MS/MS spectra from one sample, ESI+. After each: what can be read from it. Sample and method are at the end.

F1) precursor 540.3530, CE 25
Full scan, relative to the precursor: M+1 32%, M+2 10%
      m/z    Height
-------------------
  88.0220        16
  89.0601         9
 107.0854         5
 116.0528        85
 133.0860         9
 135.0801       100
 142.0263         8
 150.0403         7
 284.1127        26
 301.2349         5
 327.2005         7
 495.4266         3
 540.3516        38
Fragments with one fitting formula: 133.0860 C6H13O3+, 89.0601 C4H9O2+. Elutes at 381 s.

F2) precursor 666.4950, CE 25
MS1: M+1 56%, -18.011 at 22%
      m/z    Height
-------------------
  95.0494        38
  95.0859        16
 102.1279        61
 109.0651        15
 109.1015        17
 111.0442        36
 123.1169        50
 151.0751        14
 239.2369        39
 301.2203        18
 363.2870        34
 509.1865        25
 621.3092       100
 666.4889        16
Fragments with one fitting formula: 123.1169 C9H15+, 111.0442 C6H7O2+, 109.1015 C8H13+, 109.0651 C7H9O+, 102.1279 C6H16N+, 95.0859 C7H11+, 95.0494 C6H7O+. Elutes at 380 s.

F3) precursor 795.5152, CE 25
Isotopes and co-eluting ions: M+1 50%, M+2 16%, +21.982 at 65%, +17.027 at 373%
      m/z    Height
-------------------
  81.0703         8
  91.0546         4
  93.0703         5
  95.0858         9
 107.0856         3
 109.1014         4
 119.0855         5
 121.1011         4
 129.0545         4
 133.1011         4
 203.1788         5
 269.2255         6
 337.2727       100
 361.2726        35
Fragment formulas: 119.0855 C9H11+, 95.0858 C7H11+, 93.0703 C7H9+, 81.0703 C6H9+. The ion is C44H76O10P+. Elutes at 376 s.

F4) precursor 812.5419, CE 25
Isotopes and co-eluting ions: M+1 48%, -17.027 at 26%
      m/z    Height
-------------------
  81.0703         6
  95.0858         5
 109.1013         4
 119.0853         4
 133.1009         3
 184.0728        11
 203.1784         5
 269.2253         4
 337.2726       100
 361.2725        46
Main product ions: 184.0728 C5H15NO4P+, 95.0858 C7H11+, 81.0703 C6H9+. The ion is C44H79NO10P+. Elutes at 377 s.

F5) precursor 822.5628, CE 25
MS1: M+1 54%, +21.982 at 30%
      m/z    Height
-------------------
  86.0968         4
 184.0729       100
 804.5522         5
Fragment formulas: 804.5522 C46H79NO8P+, 184.0729 C5H15NO4P+, 86.0968 C5H12N+. Probably PC 38:6;O, C46H80NO9P, as [M+H]+. Elutes at 379 s.

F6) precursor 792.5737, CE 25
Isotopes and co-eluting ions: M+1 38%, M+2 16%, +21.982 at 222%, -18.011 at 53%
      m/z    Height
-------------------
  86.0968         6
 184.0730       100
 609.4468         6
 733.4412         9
Ion formula probably C42H83NO10P+. This ion alone may not settle the call. Elutes at 380 s.

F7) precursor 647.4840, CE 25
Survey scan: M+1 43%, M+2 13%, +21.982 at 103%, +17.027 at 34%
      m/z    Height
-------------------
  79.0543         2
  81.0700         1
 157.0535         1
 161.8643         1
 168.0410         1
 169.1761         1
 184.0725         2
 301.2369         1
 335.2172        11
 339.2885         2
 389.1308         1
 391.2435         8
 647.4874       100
Ion formula probably C37H68NaO7+. This scan alone may not settle the call. Elutes at 376 s.

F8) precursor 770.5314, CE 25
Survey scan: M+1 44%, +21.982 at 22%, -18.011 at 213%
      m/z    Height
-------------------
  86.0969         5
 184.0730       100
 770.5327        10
Fragments: 184.0730 C5H15NO4P+, 86.0969 C5H12N+. Probably PC 34:4;O, C42H76NO9P, as [M+H]+. Elutes at 379 s.

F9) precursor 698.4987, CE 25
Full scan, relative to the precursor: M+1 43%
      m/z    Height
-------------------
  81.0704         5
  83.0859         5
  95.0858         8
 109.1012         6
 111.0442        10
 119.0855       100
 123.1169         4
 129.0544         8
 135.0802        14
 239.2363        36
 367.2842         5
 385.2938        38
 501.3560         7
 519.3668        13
Fragments with one fitting formula: 119.0855 C9H11+, 111.0442 C6H7O2+, 109.1012 C8H13+, 95.0858 C7H11+, 83.0859 C6H11+. Elutes at 376 s.

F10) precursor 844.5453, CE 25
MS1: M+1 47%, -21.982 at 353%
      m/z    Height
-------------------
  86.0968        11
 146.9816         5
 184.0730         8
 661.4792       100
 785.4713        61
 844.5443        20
Assigned ions: 785.4713 C43H71NaO9P+, 146.9816 C2H5NaO4P+, 86.0968 C5H12N+. Probably PC 38:6;O, C46H80NO9P, as [M+Na]+. Elutes at 380 s.

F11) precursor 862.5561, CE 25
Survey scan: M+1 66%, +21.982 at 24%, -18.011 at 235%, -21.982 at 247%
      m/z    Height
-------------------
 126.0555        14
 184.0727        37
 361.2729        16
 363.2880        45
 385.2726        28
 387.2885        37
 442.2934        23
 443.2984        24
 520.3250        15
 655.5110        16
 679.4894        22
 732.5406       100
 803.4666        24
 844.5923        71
Ion formula probably C48H81NO10P+. This scan alone may not settle the call. Elutes at 375 s.

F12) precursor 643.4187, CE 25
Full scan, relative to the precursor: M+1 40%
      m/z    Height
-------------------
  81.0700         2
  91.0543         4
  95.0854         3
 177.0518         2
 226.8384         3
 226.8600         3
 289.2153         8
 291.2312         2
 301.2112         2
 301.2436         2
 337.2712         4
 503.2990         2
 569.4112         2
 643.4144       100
Fragments with one fitting formula: 95.0854 C7H11+, 91.0543 C7H7+, 81.0700 C6H9+. Possible markers: 91.0543 (benzyl or tropylium). Elutes at 381 s.

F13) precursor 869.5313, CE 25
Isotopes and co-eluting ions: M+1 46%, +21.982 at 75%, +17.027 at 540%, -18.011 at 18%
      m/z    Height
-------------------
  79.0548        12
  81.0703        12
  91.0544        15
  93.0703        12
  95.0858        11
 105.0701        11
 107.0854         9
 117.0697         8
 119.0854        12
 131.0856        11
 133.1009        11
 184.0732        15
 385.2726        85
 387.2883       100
Assigned ions: 385.2726 C18H42O6P+, 91.0544 C7H7+. Ion formula probably C50H78O10P+. Elutes at 380 s.

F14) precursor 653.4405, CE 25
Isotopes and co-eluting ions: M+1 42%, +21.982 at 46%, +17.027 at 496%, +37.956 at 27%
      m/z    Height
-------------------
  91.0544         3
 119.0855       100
Ion formula probably C40H61O7+. This ion alone may not settle the call. Elutes at 377 s.

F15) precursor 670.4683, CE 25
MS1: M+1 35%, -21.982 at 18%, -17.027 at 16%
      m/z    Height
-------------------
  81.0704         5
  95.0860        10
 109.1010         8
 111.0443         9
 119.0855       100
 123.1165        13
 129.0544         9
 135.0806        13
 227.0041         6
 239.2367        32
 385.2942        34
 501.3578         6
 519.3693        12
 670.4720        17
Assigned ions: 385.2942 C22H41O5+, 239.2367 C16H31O+, 119.0855 C9H11+. Ion C40H64NO7+, likely [M+NH4]+ of C40H60O7; structure open. Elutes at 379 s.

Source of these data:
MS platform: Thermo Q Exactive Plus Orbitrap
Run type: pooled QC
Method: positive mode, reversed phase C18
Sample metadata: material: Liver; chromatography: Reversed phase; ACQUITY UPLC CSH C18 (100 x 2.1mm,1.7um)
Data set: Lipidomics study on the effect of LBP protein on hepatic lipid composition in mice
